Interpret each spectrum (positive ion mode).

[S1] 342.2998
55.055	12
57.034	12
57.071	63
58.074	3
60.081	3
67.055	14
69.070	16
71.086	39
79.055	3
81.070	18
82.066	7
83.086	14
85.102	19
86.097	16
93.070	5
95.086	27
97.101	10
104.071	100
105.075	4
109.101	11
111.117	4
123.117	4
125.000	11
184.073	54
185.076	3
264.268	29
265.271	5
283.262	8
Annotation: Low-mass fragments fit 104.071 C4H10NO2+, 95.086 C7H11+, 86.097 C5H12N+, 85.102 C6H13+, 81.070 C6H9+, 71.086 C5H11+, 69.070 C5H9+, 57.071 C4H9+. Observed at 200 s.

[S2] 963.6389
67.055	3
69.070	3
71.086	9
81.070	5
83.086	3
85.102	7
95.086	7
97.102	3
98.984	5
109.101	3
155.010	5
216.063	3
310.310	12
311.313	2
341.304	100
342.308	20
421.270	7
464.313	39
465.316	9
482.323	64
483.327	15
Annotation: Main product ions: 464.313 C23H47NO6P+, 310.310 C20H40NO+, 71.086 C5H11+. Composition C46H97N2O14P2+; not identified further. Observed at 182 s.

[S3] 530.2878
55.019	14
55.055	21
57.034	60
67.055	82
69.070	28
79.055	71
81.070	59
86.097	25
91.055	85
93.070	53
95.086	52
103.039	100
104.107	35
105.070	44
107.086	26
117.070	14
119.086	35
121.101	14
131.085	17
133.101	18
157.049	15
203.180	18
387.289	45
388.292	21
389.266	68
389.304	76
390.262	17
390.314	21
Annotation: Fragment formulas: 389.304 C25H41O3+, 103.039 C4H7O3+, 91.055 C7H7+, 79.055 C6H7+, 67.055 C5H7+, 57.034 C3H5O+. Ion formula probably C26H45NO8P+. Observed at 177 s.

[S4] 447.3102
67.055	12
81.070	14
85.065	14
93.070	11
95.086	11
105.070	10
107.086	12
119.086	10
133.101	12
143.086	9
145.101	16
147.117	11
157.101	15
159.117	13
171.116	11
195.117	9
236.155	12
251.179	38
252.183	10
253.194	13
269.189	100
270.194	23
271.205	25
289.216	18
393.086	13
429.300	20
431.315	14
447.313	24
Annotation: Neutral losses: H2O to 429.300. Assigned ions: 429.300 C27H41O4+, 269.189 C19H25O+. C27H43O5+; most likely C27H42O5 as [M+H]+. No structure assigned. Class: Steroids and steroid derivatives. Estimated probability 0.81. Observed at 167 s.

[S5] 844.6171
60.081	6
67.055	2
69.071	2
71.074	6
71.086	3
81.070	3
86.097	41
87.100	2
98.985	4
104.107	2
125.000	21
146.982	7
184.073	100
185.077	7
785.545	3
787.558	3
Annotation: Ion formula probably C48H88NNaO7P+. This ion alone may not settle the call. Estimated probability 0.65. Observed at 203 s.

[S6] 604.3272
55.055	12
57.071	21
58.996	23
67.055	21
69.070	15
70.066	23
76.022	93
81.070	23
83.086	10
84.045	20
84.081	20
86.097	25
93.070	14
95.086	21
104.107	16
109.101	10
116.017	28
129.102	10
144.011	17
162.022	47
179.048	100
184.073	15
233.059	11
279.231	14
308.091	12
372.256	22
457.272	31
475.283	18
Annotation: Main product ions: 162.022 C5H8NO3S+, 116.017 C4H6NOS+, 86.097 C5H12N+, 76.022 C2H6NS+, 70.066 C4H8N+, 58.996 C2H3S+. C28H50N3O9S+; most likely C28H49N3O9S as [M+H]+. No structure assigned. Class: Carboxylic acids and derivatives. Estimated probability 0.79. Observed at 160 s.

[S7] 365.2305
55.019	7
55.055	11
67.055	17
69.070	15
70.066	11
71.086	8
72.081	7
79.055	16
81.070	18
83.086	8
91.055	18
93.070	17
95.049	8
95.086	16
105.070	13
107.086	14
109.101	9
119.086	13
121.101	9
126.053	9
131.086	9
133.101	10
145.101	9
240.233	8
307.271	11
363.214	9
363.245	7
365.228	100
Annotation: Low-mass fragments fit 107.086 C8H11+, 95.086 C7H11+, 93.070 C7H9+, 91.055 C7H7+, 81.070 C6H9+, 79.055 C6H7+, 69.070 C5H9+, 67.055 C5H7+. Commonly read as 91.055 (benzyl or tropylium), though other structures fit. Observed at 161 s.

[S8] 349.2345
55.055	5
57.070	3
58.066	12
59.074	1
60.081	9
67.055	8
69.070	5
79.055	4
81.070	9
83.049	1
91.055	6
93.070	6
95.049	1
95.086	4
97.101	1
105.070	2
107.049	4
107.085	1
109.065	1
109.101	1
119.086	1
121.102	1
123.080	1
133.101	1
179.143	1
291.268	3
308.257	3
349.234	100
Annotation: Fragments: 93.070 C7H9+, 91.055 C7H7+, 81.070 C6H9+, 69.070 C5H9+, 67.055 C5H7+, 55.055 C4H7+. Ion formula probably C19H34NaO4+. Estimated probability 0.54. Observed at 183 s.

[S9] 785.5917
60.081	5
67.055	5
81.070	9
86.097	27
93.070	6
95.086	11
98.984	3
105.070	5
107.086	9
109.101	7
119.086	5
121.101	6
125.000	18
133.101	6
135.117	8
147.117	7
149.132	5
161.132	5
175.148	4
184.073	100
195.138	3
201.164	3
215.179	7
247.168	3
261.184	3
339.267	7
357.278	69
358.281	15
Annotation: Low-mass fragments fit 147.117 C11H15+, 135.117 C10H15+, 109.101 C8H13+, 107.086 C8H11+, 95.086 C7H11+, 93.070 C7H9+, 86.097 C5H12N+, 81.070 C6H9+. Observed at 173 s.

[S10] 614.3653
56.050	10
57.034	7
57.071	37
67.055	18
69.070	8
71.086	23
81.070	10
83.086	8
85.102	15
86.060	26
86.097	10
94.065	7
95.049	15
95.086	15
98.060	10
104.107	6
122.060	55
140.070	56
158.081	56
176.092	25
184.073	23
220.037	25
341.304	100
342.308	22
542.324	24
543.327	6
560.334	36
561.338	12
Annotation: Neutral losses: 3 H2O to 560.334. Low-mass fragments fit 95.086 C7H11+, 95.049 C6H7O+, 86.097 C5H12N+, 86.060 C4H8NO+, 85.102 C6H13+, 71.086 C5H11+, 67.055 C5H7+, 57.071 C4H9+. Formula candidates: C30H52N3O10+, score 0.17. Observed at 183 s.

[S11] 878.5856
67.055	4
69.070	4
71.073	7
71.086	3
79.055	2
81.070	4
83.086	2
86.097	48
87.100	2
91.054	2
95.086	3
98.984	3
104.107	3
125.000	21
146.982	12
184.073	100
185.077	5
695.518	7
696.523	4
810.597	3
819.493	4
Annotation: Ion formula probably C47H86NNaO10P+. This ion alone may not settle the call. Estimated probability 0.76. Observed at 202 s.

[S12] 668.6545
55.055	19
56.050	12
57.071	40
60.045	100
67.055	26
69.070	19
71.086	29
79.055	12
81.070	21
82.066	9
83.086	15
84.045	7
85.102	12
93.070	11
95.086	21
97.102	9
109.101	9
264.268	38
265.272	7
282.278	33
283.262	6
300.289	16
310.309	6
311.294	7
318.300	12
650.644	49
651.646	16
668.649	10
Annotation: Neutral losses: H2O to 650.644. Assigned ions: 650.644 C42H84NO3+, 282.278 C18H36NO+, 264.268 C18H34N+, 71.086 C5H11+, 60.045 C2H6NO+, 57.071 C4H9+. Likely the lipid Cer 42:0;O3 (C42H85NO4, [M+H]+). Estimated probability 0.71. Observed at 220 s.

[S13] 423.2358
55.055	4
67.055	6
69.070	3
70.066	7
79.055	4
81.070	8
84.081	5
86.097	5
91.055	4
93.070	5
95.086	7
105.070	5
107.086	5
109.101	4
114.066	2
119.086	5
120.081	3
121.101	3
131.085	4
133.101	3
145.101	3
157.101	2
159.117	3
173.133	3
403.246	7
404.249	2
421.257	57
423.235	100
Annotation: Low-mass fragments fit 119.086 C9H11+, 107.086 C8H11+, 105.070 C8H9+, 95.086 C7H11+, 84.081 C5H10N+, 81.070 C6H9+, 70.066 C4H8N+, 67.055 C5H7+. Observed at 156 s.

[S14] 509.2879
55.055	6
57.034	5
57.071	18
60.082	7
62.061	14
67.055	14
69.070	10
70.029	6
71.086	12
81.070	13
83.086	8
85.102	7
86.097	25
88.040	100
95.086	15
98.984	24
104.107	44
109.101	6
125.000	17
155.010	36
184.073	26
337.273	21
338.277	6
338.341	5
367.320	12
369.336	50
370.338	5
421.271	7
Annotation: Low-mass fragments fit 104.107 C5H14NO+, 95.086 C7H11+, 88.040 C3H6NO2+, 86.097 C5H12N+, 81.070 C6H9+, 67.055 C5H7+, 62.061 C2H8NO+, 57.071 C4H9+. Commonly read as 104.107 (choline), though other structures fit. Observed at 189 s.

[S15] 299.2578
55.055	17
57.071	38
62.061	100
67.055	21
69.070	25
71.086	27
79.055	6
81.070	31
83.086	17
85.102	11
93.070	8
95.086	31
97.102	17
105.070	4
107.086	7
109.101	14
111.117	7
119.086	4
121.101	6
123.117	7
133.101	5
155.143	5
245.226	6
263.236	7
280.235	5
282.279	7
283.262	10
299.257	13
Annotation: Main product ions: 95.086 C7H11+, 57.071 C4H9+. Composition C18H35O3+; not identified further. Class: Fatty Acyls. Estimated probability 1.00. Observed at 188 s.
Structure candidates for C18H34O3 [M+H]+, most likely first: 12% 10-Oxooctadecanoic acid, CCCCCCCCC(=O)CCCCCCCCC(=O)O; 7% FA 18:1+1O, CCCCCCCCC1OC1CCCCCCCC(=O)O; 81% not listed

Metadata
Source: Mus musculus
Mass spectrometer: Q Exactive Plus
Study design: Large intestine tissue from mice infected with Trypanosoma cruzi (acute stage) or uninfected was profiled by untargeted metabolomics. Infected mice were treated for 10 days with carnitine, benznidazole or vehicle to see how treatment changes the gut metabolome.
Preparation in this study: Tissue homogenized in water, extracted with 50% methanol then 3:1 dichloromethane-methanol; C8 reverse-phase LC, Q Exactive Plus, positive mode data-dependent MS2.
Sample metadata: material: large intestine tissue; treatment: none (uninfected); intestine segment position: A; health: uninfected; time: 10 days of treatment
Dataset: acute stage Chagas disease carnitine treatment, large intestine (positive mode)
